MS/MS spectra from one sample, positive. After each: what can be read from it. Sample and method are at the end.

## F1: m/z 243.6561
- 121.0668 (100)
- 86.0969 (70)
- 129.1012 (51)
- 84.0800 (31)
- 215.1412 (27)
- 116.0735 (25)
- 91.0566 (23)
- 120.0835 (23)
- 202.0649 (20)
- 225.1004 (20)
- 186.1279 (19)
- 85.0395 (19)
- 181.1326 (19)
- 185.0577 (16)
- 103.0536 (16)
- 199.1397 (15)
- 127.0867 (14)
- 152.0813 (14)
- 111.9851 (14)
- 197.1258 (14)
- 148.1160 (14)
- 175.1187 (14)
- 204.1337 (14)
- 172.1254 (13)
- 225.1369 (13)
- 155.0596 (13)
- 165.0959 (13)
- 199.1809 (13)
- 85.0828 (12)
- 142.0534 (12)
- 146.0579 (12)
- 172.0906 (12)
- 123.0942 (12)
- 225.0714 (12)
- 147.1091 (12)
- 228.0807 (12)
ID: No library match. Formula: undetermined. Elutes at 1.9 min.

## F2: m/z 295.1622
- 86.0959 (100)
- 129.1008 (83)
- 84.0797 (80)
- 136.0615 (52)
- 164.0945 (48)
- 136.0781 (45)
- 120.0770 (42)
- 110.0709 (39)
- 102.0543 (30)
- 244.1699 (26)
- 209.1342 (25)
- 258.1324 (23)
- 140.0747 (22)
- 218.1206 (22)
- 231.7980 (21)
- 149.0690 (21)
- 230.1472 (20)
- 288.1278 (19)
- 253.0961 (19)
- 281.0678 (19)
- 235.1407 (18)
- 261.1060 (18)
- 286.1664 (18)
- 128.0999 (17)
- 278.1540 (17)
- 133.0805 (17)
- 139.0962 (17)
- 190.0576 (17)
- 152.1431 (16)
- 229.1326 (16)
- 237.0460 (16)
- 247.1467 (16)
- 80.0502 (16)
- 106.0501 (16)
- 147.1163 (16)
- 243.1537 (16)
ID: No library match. Formula: undetermined. Losses from the precursor: C2H4O2 to 235.1407. Fragments with one fitting formula: 152.1431 C10H18N+, 110.0709 C5H8N3+, 106.0501 C3H8NO3+, 102.0543 C4H8NO2+, 86.0959 C5H12N+, 80.0502 C5H6N+. Elutes at 1.9 min.

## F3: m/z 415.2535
- 203.1039 (100) = C8H15N2O4+
- 86.0956 (62) = C5H12N+
- 129.1020 (20) = C6H13N2O+
- 227.1744 (18) = C12H23N2O2+ loss of C7H12N2O4
- 84.0804 (15) = C5H10N+
- 199.1844 (13)
- 183.1489 (13) = C10H19N2O+
- 302.1707 (11) = C13H24N3O5+ loss of C6H11NO
- 256.1071 (10) = C11H16N2O5+•
- 400.2109 (10)
- 413.0910 (10)
- 229.1566 (10) = C11H21N2O3+ loss of C8H14N2O3
- 185.1693 (9)
- 228.1768 (9)
- 147.0779 (9)
- 136.0767 (8) = C8H10NO+
- 158.0942 (8)
- 143.1195 (8)
- 137.0659 (8)
- 208.0744 (8)
- 283.1161 (8)
- 197.1028 (8)
- 197.1710 (7)
- 317.1371 (7)
- 188.0764 (7)
- 301.1538 (7) = C17H21N2O3+ loss of C2H14N2O3
- 404.2405 (7)
- 94.0668 (7)
- 221.1157 (7)
- 120.0805 (6) = C8H10N+
- 264.1170 (6)
- 227.1100 (6)
- 334.1968 (6) = C14H28N3O6+ loss of C5H7N
- 110.0707 (6) = C5H8N3+
- 133.0318 (6)
- 165.0795 (6)
ID: Ion formula probably C19H35N4O6+. A better scan would help confirm this. Elutes at 1.9 min.

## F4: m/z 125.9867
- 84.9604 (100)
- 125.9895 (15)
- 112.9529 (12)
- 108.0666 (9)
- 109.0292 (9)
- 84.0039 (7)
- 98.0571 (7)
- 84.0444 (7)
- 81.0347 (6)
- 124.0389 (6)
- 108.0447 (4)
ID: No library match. Formula: undetermined. Elutes at 2.0 min.

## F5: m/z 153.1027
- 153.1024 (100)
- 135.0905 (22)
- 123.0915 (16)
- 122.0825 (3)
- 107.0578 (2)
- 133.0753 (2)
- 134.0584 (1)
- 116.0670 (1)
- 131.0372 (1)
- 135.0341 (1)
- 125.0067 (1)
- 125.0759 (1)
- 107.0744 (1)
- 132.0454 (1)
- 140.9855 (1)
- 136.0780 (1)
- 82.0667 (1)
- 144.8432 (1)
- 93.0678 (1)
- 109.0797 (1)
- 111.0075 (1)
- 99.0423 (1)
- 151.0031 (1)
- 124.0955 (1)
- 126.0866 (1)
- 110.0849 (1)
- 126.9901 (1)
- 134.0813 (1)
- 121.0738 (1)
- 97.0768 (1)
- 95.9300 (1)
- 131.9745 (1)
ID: Composition C8H13N2O+; not identified further. A better scan would help confirm this. Elutes at 2.0 min.

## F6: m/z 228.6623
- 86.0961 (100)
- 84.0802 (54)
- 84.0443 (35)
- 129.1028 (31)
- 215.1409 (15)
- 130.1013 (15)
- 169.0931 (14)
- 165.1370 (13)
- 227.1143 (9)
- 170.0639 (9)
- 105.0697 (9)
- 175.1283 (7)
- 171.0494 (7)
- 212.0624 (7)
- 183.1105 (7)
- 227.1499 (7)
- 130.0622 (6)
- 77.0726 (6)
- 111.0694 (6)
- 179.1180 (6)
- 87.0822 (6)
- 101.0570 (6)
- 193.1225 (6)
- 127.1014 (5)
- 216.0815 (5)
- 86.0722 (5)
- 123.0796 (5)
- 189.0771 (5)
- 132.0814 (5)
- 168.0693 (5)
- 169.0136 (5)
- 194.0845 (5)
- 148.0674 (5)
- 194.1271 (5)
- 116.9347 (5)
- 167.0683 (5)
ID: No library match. Formula: undetermined. Elutes at 2.0 min.

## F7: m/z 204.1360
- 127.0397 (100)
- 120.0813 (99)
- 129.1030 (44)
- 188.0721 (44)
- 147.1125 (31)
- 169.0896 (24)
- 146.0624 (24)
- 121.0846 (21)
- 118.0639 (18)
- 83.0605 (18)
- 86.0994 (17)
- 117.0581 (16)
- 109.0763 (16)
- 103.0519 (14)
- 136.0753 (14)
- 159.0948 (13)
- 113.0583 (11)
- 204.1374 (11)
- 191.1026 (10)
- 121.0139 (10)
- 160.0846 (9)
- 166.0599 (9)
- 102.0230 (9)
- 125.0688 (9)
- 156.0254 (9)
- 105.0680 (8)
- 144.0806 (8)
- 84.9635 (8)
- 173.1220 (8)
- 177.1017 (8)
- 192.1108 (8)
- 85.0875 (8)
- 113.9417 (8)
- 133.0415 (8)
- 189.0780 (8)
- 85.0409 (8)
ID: Ion formula probably C8H18N3O3+. May be an in-source fragment. Elutes at 2.0 min.

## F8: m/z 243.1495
- 121.0649 (100) = C8H9O+ loss of C7H10N2
- 243.1492 (38) = C15H19N2O+ (precursor)
- 129.1031 (21) = C6H13N2O+ loss of C9H6
- 86.0966 (21) = C5H12N+ loss of C10H7NO
- 123.0917 (18) = C7H11N2+ loss of C8H8O
- 84.0809 (18) = C5H10N+ loss of C10H9NO
- 103.0527 (14)
- 93.0695 (12) = C7H9+ loss of C8H10N2O
- 110.0697 (11)
- 112.0861 (11)
- 122.0682 (11)
- 120.0787 (8)
- 175.1209 (8)
- 225.0690 (8)
- 87.0999 (7)
- 115.0525 (7)
- 229.1545 (7)
- 93.0463 (6)
- 77.0385 (6) = C6H5+ loss of C9H14N2O
- 216.1135 (5)
- 136.1064 (5)
- 156.0810 (5) = C11H10N+ loss of C4H9NO
- 227.1537 (5)
- 149.0710 (4) = C8H9N2O+ loss of C7H10
- 196.1185 (4)
- 124.0974 (4)
- 132.0849 (4)
- 195.1097 (4)
- 91.0553 (4)
- 123.0743 (4)
- 164.0786 (4)
- 183.1479 (4)
- 185.0962 (4)
- 199.1513 (4)
- 100.9456 (3)
- 170.0619 (3)
ID: Ion formula probably C15H19N2O+. Elutes at 2.1 min.

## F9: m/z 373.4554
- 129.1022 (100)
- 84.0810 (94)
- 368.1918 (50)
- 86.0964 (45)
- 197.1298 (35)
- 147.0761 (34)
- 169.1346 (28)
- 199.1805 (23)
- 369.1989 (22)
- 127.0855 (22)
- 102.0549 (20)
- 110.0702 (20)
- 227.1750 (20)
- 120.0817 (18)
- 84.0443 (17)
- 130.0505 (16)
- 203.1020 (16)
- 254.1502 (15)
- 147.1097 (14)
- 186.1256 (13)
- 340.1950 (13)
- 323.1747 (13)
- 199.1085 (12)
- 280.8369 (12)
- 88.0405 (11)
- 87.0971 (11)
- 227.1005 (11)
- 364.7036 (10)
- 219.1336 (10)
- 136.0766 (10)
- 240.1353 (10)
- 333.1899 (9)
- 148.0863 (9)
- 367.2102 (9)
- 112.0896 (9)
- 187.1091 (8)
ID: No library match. Formula: undetermined. Fragments with one fitting formula: 169.1346 C9H17N2O+, 147.0761 C5H11N2O3+, 136.0766 C8H10NO+, 130.0505 C5H8NO3+, 120.0817 C8H10N+, 102.0549 C4H8NO2+, 86.0964 C5H12N+, 84.0810 C5H10N+, 84.0443 C4H6NO+. Elutes at 2.1 min.

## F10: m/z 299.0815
- 163.0431 (100) = C6H11O3S+ loss of C5H4N4O
- 145.0320 (55) = C6H9O2S+ loss of C5H6N4O2
- 86.0964 (34) = C5H12N+
- 137.0463 (34) = C5H5N4O+ loss of C6H10O3S
- 136.0615 (30) = C4H10NO4+ loss of C7H5N3S
- 75.0266 (18) = C3H7S+
- 84.0811 (17) = C5H10N+
- 97.0290 (14) = C5H5O2+
- 129.1034 (13)
- 103.0210 (12) = C4H7OS+ loss of C7H8N4O3
- 164.0469 (9)
- 199.1822 (8)
- 120.0797 (8)
- 110.0723 (8) = C5H8N3+ loss of C6H7NO4S
- 165.0968 (8)
- 146.0340 (6)
- 165.0385 (5)
- 156.0757 (5)
- 272.1725 (5)
- 84.0447 (4) = C4H6NO+
- 297.1584 (4)
- 116.0701 (3)
- 227.1733 (3)
- 130.0912 (3)
- 164.0908 (3)
- 144.0780 (3)
- 275.1213 (3)
- 209.1317 (3)
- 290.1425 (3)
- 143.1166 (3)
- 265.1588 (3)
- 270.1404 (3)
- 142.0620 (2)
- 158.0907 (2)
- 201.1221 (2)
- 255.1377 (2)
ID: Likely 5'-Methylthioinosine, CSCC1OC(n2cnc3c(=O)[nH]cnc32)C(O)C1O (C11H14N4O4S, [M+H]+). Elutes at 2.1 min.
Ranked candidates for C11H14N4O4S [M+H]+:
  5'-Methylthioinosine, CSCC1OC(n2cnc3c(=O)[nH]cnc32)C(O)C1O (73%)
  other (27%)

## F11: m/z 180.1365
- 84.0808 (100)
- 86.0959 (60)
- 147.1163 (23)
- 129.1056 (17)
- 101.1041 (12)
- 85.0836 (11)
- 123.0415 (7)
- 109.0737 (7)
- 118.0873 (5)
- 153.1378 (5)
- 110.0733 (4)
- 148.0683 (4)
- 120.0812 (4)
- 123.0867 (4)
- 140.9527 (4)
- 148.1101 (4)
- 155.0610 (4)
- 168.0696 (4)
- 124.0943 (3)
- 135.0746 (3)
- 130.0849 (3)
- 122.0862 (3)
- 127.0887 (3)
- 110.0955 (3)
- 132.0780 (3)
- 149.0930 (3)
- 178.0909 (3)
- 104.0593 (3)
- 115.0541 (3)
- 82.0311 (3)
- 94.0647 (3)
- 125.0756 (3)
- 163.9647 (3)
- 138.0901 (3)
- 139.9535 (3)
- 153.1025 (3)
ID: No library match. Formula: undetermined. Fragments with one fitting formula: 118.0873 C5H12NO2+, 86.0959 C5H12N+, 84.0808 C5H10N+. Elutes at 2.1 min.

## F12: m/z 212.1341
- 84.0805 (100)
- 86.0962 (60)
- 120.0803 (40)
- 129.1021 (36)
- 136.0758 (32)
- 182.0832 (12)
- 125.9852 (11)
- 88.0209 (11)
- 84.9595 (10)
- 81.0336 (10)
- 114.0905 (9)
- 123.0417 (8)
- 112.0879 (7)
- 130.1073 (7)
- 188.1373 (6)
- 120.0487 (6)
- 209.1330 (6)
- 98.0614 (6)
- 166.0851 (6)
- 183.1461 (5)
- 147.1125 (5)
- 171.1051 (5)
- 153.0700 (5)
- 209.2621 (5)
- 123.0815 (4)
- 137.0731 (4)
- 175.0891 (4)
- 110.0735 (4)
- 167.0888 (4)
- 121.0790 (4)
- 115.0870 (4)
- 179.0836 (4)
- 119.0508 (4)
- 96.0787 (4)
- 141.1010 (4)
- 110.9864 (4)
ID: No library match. Formula: undetermined. Elutes at 2.1 min.

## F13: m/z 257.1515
- 84.0807 (100) = C5H10N+ loss of C7H11NO4
- 129.1020 (61) = C6H13N2O+ loss of C6H8O3
- 86.0966 (60) = C5H12N+ loss of C7H9NO4
- 229.1560 (46) = C11H21N2O3+ loss of CO
- 100.0765 (37) = C5H10NO+ loss of C7H11NO3
- 110.0703 (33)
- 100.1110 (20)
- 175.1191 (18)
- 143.1170 (16)
- 120.0819 (16) = C8H10N+ loss of C4H11NO4
- 130.0506 (14) = C5H8NO3+ loss of C7H13NO
- 84.0442 (13) = C4H6NO+ loss of C8H15NO3
- 116.0709 (13) = C5H10NO2+ loss of C7H11NO2
- 233.1641 (10)
- 230.1557 (9)
- 257.1508 (9) = C12H21N2O4+ (precursor)
- 185.1172 (9) = C10H17O3+ loss of C2H4N2O
- 211.1533 (9)
- 114.1032 (8)
- 156.0785 (8)
- 103.0524 (7)
- 144.0790 (7)
- 130.0852 (7)
- 244.1632 (7)
- 82.0647 (7) = C5H8N+ loss of C7H13NO4
- 98.0626 (7)
- 234.1388 (7)
- 147.1135 (7) = C6H15N2O2+ loss of C6H6O2
- 252.1623 (6)
- 140.0776 (6)
- 142.0335 (6)
- 112.0867 (6)
- 236.1221 (6)
- 93.0695 (6) = C7H9+ loss of C5H12N2O4
- 136.0593 (6)
- 102.0551 (5) = C4H8NO2+ loss of C8H13NO2
ID: Ion formula probably C12H21N2O4+. A better scan would help confirm this. Elutes at 2.2 min.

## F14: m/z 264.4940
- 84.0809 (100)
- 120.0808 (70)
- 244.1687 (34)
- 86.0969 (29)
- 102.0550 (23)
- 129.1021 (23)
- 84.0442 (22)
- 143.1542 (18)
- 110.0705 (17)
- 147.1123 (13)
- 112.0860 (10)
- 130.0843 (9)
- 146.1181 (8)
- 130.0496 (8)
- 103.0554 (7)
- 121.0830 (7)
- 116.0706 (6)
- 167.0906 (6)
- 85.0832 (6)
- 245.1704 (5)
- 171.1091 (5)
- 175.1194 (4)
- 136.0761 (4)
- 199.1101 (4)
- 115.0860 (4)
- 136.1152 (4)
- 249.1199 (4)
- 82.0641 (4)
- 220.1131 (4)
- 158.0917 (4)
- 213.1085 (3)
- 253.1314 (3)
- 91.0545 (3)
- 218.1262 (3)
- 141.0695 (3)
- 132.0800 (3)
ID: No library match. Formula: undetermined. Elutes at 2.2 min.

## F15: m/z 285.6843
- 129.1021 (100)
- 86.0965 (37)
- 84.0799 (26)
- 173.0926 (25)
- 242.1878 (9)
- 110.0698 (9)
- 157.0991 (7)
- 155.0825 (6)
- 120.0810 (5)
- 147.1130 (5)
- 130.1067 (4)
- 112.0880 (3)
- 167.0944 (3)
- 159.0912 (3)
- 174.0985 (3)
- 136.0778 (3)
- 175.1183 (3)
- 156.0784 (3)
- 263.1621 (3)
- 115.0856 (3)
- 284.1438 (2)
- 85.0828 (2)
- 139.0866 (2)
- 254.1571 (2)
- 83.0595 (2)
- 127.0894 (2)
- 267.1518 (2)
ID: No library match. Formula: undetermined. Fragments with one fitting formula: 84.0799 C5H10N+. Elutes at 2.2 min.

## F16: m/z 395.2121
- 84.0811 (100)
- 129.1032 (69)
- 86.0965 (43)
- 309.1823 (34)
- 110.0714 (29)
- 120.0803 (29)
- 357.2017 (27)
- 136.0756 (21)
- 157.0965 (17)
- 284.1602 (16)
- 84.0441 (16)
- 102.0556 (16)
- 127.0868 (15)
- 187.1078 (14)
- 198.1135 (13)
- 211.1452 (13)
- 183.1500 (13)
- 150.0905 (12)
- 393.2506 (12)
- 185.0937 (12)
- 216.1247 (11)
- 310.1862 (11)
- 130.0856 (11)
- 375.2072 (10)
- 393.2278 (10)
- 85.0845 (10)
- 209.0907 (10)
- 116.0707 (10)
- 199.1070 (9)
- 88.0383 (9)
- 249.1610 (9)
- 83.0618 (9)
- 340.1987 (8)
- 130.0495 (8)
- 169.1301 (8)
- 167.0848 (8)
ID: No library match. Formula: undetermined. Losses from the precursor: HF to 375.2072. Fragments with one fitting formula: 130.0495 C5H8NO3+, 129.1032 C6H13N2O+, 120.0803 C8H10N+, 116.0707 C5H10NO2+, 102.0556 C4H8NO2+, 86.0965 C5H12N+, 84.0811 C5H10N+, 84.0441 C4H6NO+. Elutes at 2.2 min.

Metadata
Sample origin: Eggerthella lenta
Mass spectrometer: maXis
Preparation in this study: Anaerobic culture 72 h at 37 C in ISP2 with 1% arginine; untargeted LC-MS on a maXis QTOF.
Strain: 28B
Setting: anaerobic, 37 C
Medium: ISP2 with 1% arginine
Time: 72 h
Method: maXis
Project: UCSF E lenta cultures of 30 isolates
Tags: culture
